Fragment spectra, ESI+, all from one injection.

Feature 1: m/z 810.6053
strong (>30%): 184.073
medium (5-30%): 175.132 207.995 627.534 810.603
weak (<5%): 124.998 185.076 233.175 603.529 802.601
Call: Likely formula C46H84NO8P ([M+H]+, ion C46H85NO8P+). Elutes at 674 s.
Peak assignments: 810.603 C46H85NO8P+ precursor; 627.534 C41H71O4+; 233.175 C12H25O4+; 184.073 C5H15NO4P+; 175.132 C9H19O3+

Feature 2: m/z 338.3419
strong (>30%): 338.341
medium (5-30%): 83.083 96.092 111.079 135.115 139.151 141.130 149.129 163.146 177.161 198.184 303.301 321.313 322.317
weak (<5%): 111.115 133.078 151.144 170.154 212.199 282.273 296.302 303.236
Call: Tentatively the lipid FA 22:1 amide (C22H43NO, [M+H]+). Elutes at 685 s.

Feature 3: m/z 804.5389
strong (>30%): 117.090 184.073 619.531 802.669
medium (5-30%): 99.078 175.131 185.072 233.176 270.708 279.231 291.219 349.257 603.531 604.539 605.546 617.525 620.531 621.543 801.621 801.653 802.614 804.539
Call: Probably PS 36:2;O, C42H78NO11P, as [M+H]+. Elutes at 691 s.
Peak assignments: 804.539 C42H79NO11P+ precursor; 621.543 C39H73O5+; 619.531 C39H71O5+; 617.525 C36H74O5P+; 604.539 C35H75NO4P+; 603.531 C39H71O4+; 349.257 C18H37O6+; 279.231 C18H31O2+; 184.073 C5H15NO4P+; 175.131 C9H19O3+; 117.090 C6H13O2+

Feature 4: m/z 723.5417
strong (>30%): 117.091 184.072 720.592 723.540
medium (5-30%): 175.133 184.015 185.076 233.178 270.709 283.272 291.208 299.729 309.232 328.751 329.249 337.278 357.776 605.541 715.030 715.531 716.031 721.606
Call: Ion formula probably C41H76N2O6P+. Elutes at 682 s.
Peak assignments: 723.540 C41H76N2O6P+ precursor; 329.249 C22H33O2+; 283.272 C17H35N2O+; 184.072 C5H15NO4P+; 184.015 C7H7NO3P+; 175.133 C9H19O3+; 117.091 C6H13O2+

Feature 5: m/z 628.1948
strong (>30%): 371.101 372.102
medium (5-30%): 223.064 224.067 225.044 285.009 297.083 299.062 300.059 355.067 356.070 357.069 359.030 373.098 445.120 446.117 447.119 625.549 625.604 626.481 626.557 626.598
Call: Reads as siloxane background ion. Elutes at 680 s.

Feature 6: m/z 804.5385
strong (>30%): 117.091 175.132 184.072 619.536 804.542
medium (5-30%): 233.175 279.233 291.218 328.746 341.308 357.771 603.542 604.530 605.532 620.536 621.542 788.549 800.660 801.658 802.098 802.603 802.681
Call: Probably PS 36:2;O, C42H78NO11P, as [M+H]+. Elutes at 682 s.
Peak assignments: 804.542 C42H79NO11P+ precursor; 621.542 C39H73O5+; 620.536 C35H75NO5P+; 605.532 C35H73O7+; 604.530 C38H70NO4+; 279.233 C18H31O2+; 233.175 C12H25O4+; 184.072 C5H15NO4P+; 175.132 C9H19O3+; 117.091 C6H13O2+

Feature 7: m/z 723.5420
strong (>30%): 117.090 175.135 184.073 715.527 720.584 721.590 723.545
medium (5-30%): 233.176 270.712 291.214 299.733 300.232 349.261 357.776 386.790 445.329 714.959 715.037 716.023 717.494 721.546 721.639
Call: Tentatively the lipid SM 36:5;O2 (C41H75N2O6P, [M+H]+). Elutes at 686 s.
Peak assignments: 723.545 C41H76N2O6P+ precursor; 300.232 C20H30NO+; 184.073 C5H15NO4P+; 117.090 C6H13O2+

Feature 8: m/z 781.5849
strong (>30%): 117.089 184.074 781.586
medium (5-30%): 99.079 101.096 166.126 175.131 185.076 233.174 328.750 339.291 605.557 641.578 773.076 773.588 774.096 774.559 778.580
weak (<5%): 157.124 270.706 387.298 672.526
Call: Tentatively the lipid SM 39:5;O3 (C44H81N2O7P, [M+H]+). Elutes at 686 s.
Peak assignments: 781.586 C44H82N2O7P+ precursor; 672.526 C38H75NO6P+; 387.298 C24H39N2O2+; 233.174 C12H25O4+; 117.089 C6H13O2+; 101.096 C6H13O+; 99.079 C6H11O+

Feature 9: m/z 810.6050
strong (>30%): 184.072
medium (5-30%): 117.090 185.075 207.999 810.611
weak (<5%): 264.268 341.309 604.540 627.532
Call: Ion formula probably C46H85NO8P+. Elutes at 675 s.
Peak assignments: 627.532 C41H71O4+; 264.268 C18H34N+; 207.999 C5H7NO6P+; 184.072 C5H15NO4P+; 117.090 C6H13O2+

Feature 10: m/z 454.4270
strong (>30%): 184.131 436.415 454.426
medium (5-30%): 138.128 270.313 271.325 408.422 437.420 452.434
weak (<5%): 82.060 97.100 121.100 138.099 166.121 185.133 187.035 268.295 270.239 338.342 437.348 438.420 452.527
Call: [M+H]+ of C28H55NO3; a weak lead is 10-(octadecylamino)-10-oxodecanoic acid, CCCCCCCCCCCCCCCCCCNC(=O)CCCCCCCCC(=O)O or something close to it. Elutes at 690 s.
Chance of each structure for C28H55NO3 [M+H]+: 63% 10-(octadecylamino)-10-oxodecanoic acid, CCCCCCCCCCCCCCCCCCNC(=O)CCCCCCCCC(=O)O; 37% something else
Peak assignments: 454.426 C28H56NO3+ precursor; 436.415 C28H54NO2+ loss of H2O; 408.422 C27H54NO+ loss of CH2O2; 338.342 C22H44NO+; 270.313 C18H40N+; 166.121 C10H16NO+; 138.128 C9H16N+; 121.100 C9H13+; 97.100 C7H13+

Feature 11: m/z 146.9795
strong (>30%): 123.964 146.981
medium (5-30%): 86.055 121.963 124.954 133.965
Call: Reads as inorganic or metal-containing ion. This scan alone may not settle the call. Elutes at 696 s.

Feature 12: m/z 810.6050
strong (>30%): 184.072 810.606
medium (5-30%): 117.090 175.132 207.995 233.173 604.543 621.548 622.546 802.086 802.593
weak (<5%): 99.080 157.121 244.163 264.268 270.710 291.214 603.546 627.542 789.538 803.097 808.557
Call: Probably PC 38:4, C46H84NO8P, as [M+H]+. Elutes at 681 s.
Peak assignments: 810.606 C46H85NO8P+ precursor; 604.543 C35H75NO4P+; 291.214 C15H31O5+; 264.268 C18H34N+; 233.173 C12H25O4+; 184.072 C5H15NO4P+; 175.132 C9H19O3+; 117.090 C6H13O2+

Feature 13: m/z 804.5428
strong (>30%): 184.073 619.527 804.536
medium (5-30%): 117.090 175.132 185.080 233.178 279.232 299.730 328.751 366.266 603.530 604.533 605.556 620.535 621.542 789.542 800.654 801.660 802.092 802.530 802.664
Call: Probably PS 36:2;O, C42H78NO11P, as [M+H]+. Elutes at 683 s.
Peak assignments: 621.542 C39H73O5+; 620.535 C35H75NO5P+; 619.527 C39H71O5+; 279.232 C18H31O2+; 185.080 C9H13O4+; 184.073 C5H15NO4P+; 175.132 C9H19O3+; 117.090 C6H13O2+

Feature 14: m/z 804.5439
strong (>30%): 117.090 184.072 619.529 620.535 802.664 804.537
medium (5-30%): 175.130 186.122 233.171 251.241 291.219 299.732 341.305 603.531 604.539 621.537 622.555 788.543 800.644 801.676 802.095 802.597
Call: Probably PS 36:2;O, C42H78NO11P, as [M+H]+. Elutes at 684 s.
Peak assignments: 804.537 C42H79NO11P+ precursor; 620.535 C35H75NO5P+; 619.529 C39H71O5+; 604.539 C35H75NO4P+; 603.531 C39H71O4+; 341.305 C21H41O3+; 184.072 C5H15NO4P+; 117.090 C6H13O2+

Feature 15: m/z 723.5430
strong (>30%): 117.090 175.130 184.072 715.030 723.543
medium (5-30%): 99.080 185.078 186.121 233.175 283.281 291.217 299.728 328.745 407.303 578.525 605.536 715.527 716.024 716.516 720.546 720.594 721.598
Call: Tentatively the lipid SM 36:5;O2 (C41H75N2O6P, [M+H]+). Elutes at 684 s.

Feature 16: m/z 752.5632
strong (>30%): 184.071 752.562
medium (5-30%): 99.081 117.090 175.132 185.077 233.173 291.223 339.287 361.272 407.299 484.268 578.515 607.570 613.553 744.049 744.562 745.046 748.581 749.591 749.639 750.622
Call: Ion formula probably C43H79NO7P+. This scan alone may not settle the call. Elutes at 698 s.
Peak assignments: 752.562 C43H79NO7P+ precursor; 613.553 C41H73O3+; 578.515 C36H68NO4+; 361.272 C23H37O3+; 339.287 C21H39O3+; 233.173 C12H25O4+; 175.132 C9H19O3+; 117.090 C6H13O2+; 99.081 C6H11O+

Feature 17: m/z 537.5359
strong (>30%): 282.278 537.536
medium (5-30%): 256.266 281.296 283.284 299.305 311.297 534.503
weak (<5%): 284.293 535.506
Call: [M+H]+ of C34H68N2O2; a weak lead is N-[2-(hexadecanoylamino)ethyl]hexadecanamide, CCCCCCCCCCCCCCCC(=O)NCCNC(=O)CCCCCCCCCCCCCCC or something close to it. Elutes at 675 s.
Chance of each structure for C34H68N2O2 [M+H]+: 39% N-[2-(hexadecanoylamino)ethyl]hexadecanamide, CCCCCCCCCCCCCCCC(=O)NCCNC(=O)CCCCCCCCCCCCCCC; 61% something else
Peak assignments: 537.536 C34H69N2O2+ precursor; 299.305 C18H39N2O+; 284.293 C18H38NO+; 282.278 C18H36NO+; 281.296 C18H37N2+

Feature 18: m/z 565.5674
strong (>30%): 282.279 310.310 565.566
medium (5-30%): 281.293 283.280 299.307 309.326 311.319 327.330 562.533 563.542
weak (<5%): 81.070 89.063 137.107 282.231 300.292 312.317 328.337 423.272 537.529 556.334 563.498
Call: [M+H]+ of C36H72N2O2; a weak lead is N-[2-(hexadecanoylamino)ethyl]octadecanamide, CCCCCCCCCCCCCCCCCC(=O)NCCNC(=O)CCCCCCCCCCCCCCC or something close to it. Elutes at 675 s.
Chance of each structure for C36H72N2O2 [M+H]+: 42% N-[2-(hexadecanoylamino)ethyl]octadecanamide, CCCCCCCCCCCCCCCCCC(=O)NCCNC(=O)CCCCCCCCCCCCCCC; 58% something else
Peak assignments: 565.566 C36H73N2O2+ precursor; 310.310 C20H40NO+; 309.326 C20H41N2+; 299.307 C18H39N2O+; 282.279 C18H36NO+; 281.293 C18H37N2+

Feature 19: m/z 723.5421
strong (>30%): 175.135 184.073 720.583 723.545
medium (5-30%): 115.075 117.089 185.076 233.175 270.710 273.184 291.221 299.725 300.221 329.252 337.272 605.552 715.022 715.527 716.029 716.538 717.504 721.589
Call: Tentatively the lipid SM 36:5;O2 (C41H75N2O6P, [M+H]+). Elutes at 684 s.

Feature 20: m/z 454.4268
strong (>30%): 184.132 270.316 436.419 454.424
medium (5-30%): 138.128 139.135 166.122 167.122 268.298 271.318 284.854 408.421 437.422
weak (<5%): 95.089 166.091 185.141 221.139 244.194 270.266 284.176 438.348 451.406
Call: Composition C28H56NO3+; not identified further. Elutes at 690 s.
Peak assignments: 454.424 C28H56NO3+ precursor; 408.421 C27H54NO+ loss of CH2O2; 270.316 C18H40N+; 268.298 C18H38N+; 184.132 C10H18NO2+; 166.122 C10H16NO+; 138.128 C9H16N+

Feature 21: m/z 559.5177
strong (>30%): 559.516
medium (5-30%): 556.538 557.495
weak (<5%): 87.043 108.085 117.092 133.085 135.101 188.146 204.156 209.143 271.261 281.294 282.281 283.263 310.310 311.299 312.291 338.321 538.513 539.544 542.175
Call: Small ions: 135.101 C6H15O3+, 117.092 C6H13O2+, 87.043 C4H7O2+. Elutes at 697 s.

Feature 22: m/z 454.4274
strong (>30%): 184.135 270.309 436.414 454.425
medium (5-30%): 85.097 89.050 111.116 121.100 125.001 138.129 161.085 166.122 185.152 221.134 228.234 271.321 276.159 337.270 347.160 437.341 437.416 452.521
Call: Composition C28H56NO3+; not identified further. This scan alone may not settle the call. Elutes at 693 s.

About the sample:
Organism or sample type: Homo sapiens
MS platform: maXis
Run details: a blank or control run
This injection: method: Bruker maXis Impact II, C18 reversed-phase LC-MS/MS; material: sputum; clinical group: cystic fibrosis; extract: ethyl acetate and methanol
Dataset: Longitudinal CF Sputum Samples
